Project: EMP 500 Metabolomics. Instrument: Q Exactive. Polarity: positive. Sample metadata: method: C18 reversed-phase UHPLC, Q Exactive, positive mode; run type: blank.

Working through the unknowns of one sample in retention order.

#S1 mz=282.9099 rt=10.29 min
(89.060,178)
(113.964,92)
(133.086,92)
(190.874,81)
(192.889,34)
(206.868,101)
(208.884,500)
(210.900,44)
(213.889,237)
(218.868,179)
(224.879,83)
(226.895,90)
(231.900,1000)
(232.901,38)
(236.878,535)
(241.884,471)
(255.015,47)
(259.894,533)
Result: Likely inorganic or metal-containing ion.

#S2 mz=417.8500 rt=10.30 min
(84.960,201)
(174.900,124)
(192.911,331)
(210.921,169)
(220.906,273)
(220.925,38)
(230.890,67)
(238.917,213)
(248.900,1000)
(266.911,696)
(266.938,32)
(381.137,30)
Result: Likely inorganic or metal-containing ion.

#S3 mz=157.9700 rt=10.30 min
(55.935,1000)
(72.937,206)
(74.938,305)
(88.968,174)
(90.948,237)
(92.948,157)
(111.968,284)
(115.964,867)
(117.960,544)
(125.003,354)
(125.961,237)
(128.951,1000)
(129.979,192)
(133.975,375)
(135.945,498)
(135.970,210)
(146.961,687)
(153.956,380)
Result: Likely inorganic or metal-containing ion.

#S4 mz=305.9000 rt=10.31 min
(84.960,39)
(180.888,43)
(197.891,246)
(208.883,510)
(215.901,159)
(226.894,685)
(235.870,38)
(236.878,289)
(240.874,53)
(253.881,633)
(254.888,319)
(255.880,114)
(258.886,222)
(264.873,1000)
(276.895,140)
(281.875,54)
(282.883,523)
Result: Likely inorganic or metal-containing ion.

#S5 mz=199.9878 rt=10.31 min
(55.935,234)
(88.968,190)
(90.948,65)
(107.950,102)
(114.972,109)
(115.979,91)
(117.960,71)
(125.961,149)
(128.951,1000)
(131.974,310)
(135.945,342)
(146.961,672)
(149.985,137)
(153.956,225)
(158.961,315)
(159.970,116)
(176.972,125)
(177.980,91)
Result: Likely inorganic or metal-containing ion.

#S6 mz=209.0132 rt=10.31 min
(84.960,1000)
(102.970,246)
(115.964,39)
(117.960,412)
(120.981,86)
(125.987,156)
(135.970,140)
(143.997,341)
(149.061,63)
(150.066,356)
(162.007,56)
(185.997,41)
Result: Likely inorganic or metal-containing ion.

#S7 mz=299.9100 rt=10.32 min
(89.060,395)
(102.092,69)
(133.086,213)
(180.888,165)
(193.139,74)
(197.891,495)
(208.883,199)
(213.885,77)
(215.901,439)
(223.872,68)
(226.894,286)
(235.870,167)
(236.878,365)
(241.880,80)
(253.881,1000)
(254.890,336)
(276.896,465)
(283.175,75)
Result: Likely inorganic or metal-containing ion.

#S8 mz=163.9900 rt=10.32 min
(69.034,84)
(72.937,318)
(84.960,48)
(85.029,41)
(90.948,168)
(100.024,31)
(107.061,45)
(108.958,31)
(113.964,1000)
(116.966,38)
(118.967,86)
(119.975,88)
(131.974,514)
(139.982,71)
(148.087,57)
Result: Likely inorganic or metal-containing ion.
